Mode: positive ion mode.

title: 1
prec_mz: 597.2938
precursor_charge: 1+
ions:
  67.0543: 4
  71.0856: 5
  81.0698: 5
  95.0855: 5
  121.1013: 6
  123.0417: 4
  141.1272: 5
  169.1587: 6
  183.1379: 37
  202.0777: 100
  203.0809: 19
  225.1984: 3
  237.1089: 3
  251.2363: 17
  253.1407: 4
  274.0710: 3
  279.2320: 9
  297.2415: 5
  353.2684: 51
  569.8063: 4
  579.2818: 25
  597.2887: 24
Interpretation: Ranked ion formulas (unconfirmed): C34H42N2NaO6+ (score 0.73, explains 88%). The first would be C34H42N2O6 as [M+Na]+. Under C34H42N2NaO6+: main product ions: 579.2818 C34H40N2NaO5+, 297.2415 C18H33O3+, 279.2320 C18H31O2+, 253.1407 C12H22NaO4+, 251.2363 C17H31O+, 183.1379 C11H19O2+, 169.1587 C11H21O+, 141.1272 C9H17O+, 123.0417 C5H8NaO2+, 121.1013 C9H13+, 95.0855 C7H11+, 81.0698 C6H9+, 71.0856 C5H11+, 67.0543 C5H7+. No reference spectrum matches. Observed at 540 s.

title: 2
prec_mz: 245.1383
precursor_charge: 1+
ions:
  55.0543: 7  # C4H7+
  57.0336: 8  # C3H5O+
  67.0544: 10  # C5H7+
  81.0699: 7  # C6H9+
  83.0855: 17  # C6H11+
  93.0699: 4  # C7H9+
  95.0857: 5  # C7H11+
  97.1011: 39  # C7H13+
  107.0856: 14  # C8H11+
  119.0858: 4  # C9H11+
  121.1013: 5  # C9H13+
  125.0961: 69  # C8H13O+
  133.1011: 4  # C10H13+
  135.1169: 4  # C10H15+
  153.0914: 9  # C9H13O2+ loss of C3H8O3
  171.1018: 14  # C9H15O3+ loss of C3H6O2
  189.1122: 74  # C9H17O4+ loss of C3H4O
  199.1489: 4
  202.0777: 94
  203.0814: 17
  227.1834: 10
  245.1384: 100  # C12H21O5+ precursor
Interpretation: The ion is C12H21O5+. Another ion of the same compound would help confirm this. Estimated probability 0.97. Observed at 540 s.

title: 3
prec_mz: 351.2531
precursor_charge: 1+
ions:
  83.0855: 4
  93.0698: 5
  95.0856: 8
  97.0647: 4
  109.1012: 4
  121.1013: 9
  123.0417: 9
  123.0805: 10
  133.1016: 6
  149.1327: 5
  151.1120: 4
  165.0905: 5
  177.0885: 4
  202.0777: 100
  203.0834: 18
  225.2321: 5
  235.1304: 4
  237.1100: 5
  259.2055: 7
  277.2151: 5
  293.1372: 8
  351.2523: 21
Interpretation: Ion formula probably C21H35O4+. Observed at 537 s.

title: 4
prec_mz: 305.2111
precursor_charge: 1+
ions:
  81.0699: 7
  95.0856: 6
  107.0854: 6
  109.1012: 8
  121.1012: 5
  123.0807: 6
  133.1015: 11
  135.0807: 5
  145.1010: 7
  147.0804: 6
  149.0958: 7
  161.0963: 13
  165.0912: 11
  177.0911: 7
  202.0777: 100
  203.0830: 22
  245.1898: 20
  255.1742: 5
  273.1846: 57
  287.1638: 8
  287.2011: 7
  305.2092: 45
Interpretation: The ion is C19H29O3+. Observed at 537 s.

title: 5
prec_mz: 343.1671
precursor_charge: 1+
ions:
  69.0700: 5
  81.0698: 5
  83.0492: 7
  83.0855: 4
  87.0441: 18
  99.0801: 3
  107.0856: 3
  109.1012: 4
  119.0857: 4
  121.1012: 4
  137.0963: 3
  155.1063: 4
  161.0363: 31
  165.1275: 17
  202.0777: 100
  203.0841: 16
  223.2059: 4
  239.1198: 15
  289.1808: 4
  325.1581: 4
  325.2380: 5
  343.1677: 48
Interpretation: The ion is C19H28KO3+. Another ion of the same compound would help confirm this. Observed at 536 s.

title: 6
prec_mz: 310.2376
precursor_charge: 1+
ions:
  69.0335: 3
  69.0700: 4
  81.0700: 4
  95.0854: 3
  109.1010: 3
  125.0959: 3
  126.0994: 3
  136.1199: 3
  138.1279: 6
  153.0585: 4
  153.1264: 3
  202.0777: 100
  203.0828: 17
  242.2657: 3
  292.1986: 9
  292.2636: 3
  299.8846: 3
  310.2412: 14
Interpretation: Ion formula probably C18H32NO3+. This spectrum alone may not be enough to confirm it. Some main peaks are unassigned, so the spectrum may be mixed. Observed at 535 s.

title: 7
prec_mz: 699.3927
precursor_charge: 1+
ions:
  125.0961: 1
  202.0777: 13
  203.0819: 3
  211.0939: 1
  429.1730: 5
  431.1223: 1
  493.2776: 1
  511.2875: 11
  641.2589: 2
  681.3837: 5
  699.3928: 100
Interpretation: Ranked ion formulas (unconfirmed): C34H60NaO13+ (score 0.55, explains 77%). The first would be C34H60O13 as [M+Na]+. Under C34H60NaO13+: peaks explained: 681.3837 C34H58NaO12+, 511.2875 C25H44NaO9+, 493.2776 C25H42NaO8+, 429.1730 C18H30NaO10+, 211.0939 C9H16NaO4+, 125.0961 C8H13O+. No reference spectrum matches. Observed at 540 s.

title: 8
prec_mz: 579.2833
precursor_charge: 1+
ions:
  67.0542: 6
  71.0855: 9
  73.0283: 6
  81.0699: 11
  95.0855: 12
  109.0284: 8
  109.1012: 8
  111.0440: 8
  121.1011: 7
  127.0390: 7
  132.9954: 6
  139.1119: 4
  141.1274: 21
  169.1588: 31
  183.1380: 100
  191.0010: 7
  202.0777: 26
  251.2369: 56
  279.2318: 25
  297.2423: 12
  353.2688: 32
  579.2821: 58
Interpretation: Ranked ion formulas (unconfirmed): C27H47O11S+ (score 0.79, explains 100%). The first would be C27H46O11S as [M+H]+. Under C27H47O11S+: main product ions: 353.2688 C21H37O4+, 297.2423 C18H33O3+, 279.2318 C18H31O2+, 251.2369 C17H31O+, 191.0010 C6H7O5S+, 183.1380 C11H19O2+, 169.1588 C11H21O+, 141.1274 C9H17O+, 139.1119 C9H15O+, 132.9954 C4H5O3S+, 127.0390 C6H7O3+, 121.1011 C9H13+, 111.0440 C6H7O2+, 109.1012 C8H13+, 109.0284 C6H5O2+, 95.0855 C7H11+, 81.0699 C6H9+, 73.0283 C3H5O2+, 71.0855 C5H11+, 67.0542 C5H7+. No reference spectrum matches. Observed at 539 s.

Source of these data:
Listed for the study as a whole: Synechococcus, environmental samples
Acquired on: Orbitrap Exploris 480
Material: algal extract only
Method: Pos mode, MS2, Orbitrap Exploris 480, C18
Data set: DOM Interlab Ring Trial LCMS - Lab 26
Repository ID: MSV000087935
